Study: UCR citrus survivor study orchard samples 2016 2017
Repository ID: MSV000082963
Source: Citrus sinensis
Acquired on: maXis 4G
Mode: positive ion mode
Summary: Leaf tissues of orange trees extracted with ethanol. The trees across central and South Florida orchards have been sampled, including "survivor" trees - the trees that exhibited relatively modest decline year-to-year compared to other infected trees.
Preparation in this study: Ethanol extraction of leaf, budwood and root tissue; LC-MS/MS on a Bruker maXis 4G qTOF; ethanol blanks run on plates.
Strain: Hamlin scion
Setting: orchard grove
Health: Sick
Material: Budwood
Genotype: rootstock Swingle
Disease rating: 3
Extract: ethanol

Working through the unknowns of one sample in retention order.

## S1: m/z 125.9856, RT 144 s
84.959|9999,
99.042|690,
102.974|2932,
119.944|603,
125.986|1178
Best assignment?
Probably not a sample metabolite as such: calcium adduct ion, CaC3H4NO2+. A better scan would help confirm this.

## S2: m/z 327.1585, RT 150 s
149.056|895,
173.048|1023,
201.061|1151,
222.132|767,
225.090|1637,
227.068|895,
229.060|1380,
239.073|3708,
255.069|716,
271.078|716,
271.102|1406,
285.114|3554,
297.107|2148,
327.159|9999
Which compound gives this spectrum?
Ion formula probably C20H23O4+.

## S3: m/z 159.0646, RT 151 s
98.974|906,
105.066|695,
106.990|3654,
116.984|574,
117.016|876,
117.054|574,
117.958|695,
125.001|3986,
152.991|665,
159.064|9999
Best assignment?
The ion is C7H11O4+. A better scan would help confirm this.

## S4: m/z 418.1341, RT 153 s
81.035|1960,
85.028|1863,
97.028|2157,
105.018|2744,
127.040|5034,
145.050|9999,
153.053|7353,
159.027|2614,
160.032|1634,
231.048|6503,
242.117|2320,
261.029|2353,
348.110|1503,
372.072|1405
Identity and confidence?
Ion formula probably C17H24NO11+.
Assigned peaks: 85.028: C4H5O2+; 97.028: C5H5O2+; 105.018: C3H5O4+; 127.040: C6H7O3+; 145.050: C6H9O4+; 153.053: C8H9O3+; 159.027: C6H7O5+; 231.048: C9H11O7+; 242.117: C15H16NO2+

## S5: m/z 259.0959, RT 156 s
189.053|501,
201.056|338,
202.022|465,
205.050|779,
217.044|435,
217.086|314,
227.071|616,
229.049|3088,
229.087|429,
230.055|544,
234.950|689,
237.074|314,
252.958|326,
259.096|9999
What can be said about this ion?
Likely formula C15H14O4 ([M+H]+, ion C15H15O4+).
Structure candidates for C15H14O4 [M+H]+, most likely first: 4-methoxy-8,8-dimethylpyrano[2,3-f]chromen-2-one, COc1cc(=O)oc2c3c(ccc12)OC(C)(C)C=C3: 0.07; 5-Methoxyseselin, COc1cc2c(c3oc(=O)ccc13)C=CC(C)(C)O2: 0.06; Xanthoxyletin, COc1c2c(cc3oc(=O)ccc13)OC(C)(C)C=C2: 0.03; not listed: 0.84
Assigned peaks: 189.053: C11H9O3+ (loss of C4H6O); 201.056: C12H9O3+ (loss of C3H6O); 205.050: C11H9O4+ (loss of C4H6); 217.086: C13H13O3+ (loss of C2H2O); 227.071: C14H11O3+ (loss of CH4O); 229.049: C13H9O4+ (loss of C2H6); 229.087: C14H13O3+ (loss of CH2O); 259.096: C15H15O4+ precursor

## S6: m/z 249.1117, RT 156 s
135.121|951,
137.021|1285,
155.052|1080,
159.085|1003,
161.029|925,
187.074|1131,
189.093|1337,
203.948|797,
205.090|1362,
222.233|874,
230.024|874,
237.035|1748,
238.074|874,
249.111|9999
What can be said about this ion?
The ion is C14H17O4+. A better scan would help confirm this.

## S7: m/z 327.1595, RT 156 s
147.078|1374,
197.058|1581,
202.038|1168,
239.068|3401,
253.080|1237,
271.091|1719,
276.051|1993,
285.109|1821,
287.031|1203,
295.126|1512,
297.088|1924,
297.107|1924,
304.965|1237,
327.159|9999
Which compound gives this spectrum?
Ion formula probably C20H23O4+. Much of the strong signal is not assigned to this ion.

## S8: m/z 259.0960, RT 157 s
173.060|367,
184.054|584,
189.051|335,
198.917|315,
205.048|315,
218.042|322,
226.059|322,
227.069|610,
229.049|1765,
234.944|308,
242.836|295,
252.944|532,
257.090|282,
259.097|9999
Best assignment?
Likely formula C15H14O4 ([M+H]+, ion C15H15O4+).
